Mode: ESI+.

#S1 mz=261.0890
84.046 4 C4H6NO+
85.032 4
97.074 4 C3H10N2Na+
98.073 4
98.085 6
98.977 10
99.010 4
100.078 5
112.099 6
113.110 4
121.037 3
137.014 5
143.116 6 C7H15N2O+
143.961 4
144.103 4 C7H14NO2+
151.052 3
155.122 4
157.136 12
169.084 4 C7H14NaO3+ (CH4N2OS lost)
179.066 3
181.983 4
182.033 5
187.094 3 C7H16NaO4+ (CH2N2S lost)
213.010 5
228.047 4
231.045 7
249.053 6
261.090 100 C8H18N2NaO4S+ precursor
Result: Ion formula probably C8H18N2NaO4S+. This ion alone may not settle the call. RT = 16 s

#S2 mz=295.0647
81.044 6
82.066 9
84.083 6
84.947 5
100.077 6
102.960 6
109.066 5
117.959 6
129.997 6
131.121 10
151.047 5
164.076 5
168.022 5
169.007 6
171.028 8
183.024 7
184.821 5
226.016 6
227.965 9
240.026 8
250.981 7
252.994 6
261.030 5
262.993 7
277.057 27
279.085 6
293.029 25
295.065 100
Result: Mass differences fit H2O to 277.057. RT = 16 s

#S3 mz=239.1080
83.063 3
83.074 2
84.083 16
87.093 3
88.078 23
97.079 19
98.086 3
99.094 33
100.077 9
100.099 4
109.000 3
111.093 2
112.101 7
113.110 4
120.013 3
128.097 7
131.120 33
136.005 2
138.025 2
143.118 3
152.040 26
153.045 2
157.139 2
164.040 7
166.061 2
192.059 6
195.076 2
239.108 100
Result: No confident match or formula. RT = 19 s

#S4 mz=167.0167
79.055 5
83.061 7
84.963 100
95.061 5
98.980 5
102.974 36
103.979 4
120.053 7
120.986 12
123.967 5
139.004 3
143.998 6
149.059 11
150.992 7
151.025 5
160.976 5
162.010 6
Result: Reads as inorganic or metal-containing ion. RT = 20 s

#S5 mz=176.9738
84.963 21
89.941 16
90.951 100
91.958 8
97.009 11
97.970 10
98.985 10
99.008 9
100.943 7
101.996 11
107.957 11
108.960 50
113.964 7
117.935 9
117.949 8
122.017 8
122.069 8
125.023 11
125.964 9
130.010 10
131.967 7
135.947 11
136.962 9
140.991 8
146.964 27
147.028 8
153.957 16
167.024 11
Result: Mass differences fit CH2O to 146.964, HPO3 to 97.009. RT = 30 s

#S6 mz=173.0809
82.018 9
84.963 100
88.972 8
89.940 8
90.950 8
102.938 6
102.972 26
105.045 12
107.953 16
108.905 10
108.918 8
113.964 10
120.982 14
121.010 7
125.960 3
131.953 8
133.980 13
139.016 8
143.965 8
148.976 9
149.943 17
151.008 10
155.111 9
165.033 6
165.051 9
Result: Reads as inorganic or metal-containing ion. This scan alone may not settle the call. RT = 42 s

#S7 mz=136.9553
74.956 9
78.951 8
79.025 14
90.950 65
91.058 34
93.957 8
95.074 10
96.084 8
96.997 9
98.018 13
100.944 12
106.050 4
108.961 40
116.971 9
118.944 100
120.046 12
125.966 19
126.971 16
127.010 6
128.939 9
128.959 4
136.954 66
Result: Reads as inorganic or metal-containing ion. RT = 88 s

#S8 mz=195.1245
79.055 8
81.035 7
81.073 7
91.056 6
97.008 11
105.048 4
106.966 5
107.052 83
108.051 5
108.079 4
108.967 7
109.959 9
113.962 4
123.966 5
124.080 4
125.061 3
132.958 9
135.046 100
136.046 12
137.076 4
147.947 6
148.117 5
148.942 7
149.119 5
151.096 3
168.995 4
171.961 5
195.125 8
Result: Unassigned. RT = 133 s

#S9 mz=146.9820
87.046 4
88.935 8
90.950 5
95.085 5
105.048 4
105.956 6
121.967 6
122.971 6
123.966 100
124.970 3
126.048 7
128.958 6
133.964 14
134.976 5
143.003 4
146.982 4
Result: Reads as inorganic or metal-containing ion. RT = 136 s

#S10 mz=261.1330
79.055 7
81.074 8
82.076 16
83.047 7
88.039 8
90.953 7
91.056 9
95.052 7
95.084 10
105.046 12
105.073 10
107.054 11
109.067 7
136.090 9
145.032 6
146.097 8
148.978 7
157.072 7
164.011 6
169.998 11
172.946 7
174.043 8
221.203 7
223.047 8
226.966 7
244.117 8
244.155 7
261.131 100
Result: Unassigned. RT = 136 s

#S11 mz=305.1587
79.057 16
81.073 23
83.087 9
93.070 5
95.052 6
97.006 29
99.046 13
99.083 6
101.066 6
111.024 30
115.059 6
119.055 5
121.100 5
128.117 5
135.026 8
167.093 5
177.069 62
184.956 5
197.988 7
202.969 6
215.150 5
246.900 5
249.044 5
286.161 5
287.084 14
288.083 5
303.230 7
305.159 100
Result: No confident match or formula. RT = 137 s

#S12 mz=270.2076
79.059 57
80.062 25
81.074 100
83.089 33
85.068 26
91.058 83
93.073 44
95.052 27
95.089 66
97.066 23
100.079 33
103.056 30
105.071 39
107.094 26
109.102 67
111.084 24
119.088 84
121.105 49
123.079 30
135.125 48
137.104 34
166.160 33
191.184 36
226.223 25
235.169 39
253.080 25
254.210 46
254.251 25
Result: Ion formula probably C15H28NO3+. Much of the strong signal is not assigned to this ion. RT = 152 s

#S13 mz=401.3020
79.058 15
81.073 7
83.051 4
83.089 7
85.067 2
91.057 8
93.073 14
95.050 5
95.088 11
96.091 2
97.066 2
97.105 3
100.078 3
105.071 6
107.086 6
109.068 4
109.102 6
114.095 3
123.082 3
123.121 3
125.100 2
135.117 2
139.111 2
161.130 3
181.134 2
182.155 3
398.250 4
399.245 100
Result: No annotation. RT = 156 s

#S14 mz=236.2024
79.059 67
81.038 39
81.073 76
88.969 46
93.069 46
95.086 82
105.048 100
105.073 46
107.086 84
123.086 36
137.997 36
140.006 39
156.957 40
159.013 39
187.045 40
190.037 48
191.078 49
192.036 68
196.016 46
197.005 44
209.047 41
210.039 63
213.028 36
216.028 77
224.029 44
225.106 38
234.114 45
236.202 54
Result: Ion formula probably C15H26NO+. This ion alone may not settle the call. Much of the strong signal is not assigned to this ion. RT = 157 s

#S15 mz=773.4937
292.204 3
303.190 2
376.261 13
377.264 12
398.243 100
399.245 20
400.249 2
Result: Ion formula probably C42H66N6NaO6+. RT = 165 s

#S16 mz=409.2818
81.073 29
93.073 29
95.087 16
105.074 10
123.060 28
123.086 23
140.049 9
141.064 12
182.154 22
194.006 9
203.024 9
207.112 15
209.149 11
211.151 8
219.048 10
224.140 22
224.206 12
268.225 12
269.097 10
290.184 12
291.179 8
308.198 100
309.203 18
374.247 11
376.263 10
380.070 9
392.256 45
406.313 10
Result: Mass differences fit NH3 to 392.256, H2O + NH3 to 374.247. RT = 166 s

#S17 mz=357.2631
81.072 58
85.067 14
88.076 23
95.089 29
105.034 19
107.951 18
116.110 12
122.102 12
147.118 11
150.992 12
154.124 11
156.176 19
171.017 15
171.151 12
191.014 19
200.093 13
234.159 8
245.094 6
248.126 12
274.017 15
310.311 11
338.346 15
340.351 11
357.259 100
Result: Unknown. RT = 172 s

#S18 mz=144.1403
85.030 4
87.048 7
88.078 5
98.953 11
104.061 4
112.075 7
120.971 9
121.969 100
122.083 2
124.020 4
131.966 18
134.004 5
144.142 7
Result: Ion formula probably C8H18NO+. Much of the strong signal is not assigned to this ion. RT = 189 s

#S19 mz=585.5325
81.036 4
83.087 4
91.057 3
95.087 6 C7H11+
113.033 4
123.083 4
127.076 4 C7H11O2+
141.061 4
149.036 4
152.148 5
157.109 4
160.011 5
174.141 4
176.921 4
205.890 4
207.081 4
213.098 4
227.111 4
301.250 9
302.249 31
303.248 6
304.263 100
305.263 28 C19H33N2O+
305.909 4
306.267 8
308.237 5
354.223 6
567.076 4
Result: Ion formula probably C36H70N2NaO2+. This scan alone may not settle the call. RT = 207 s

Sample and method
Mass spectrometer: maXis
This injection: run type: blank
Data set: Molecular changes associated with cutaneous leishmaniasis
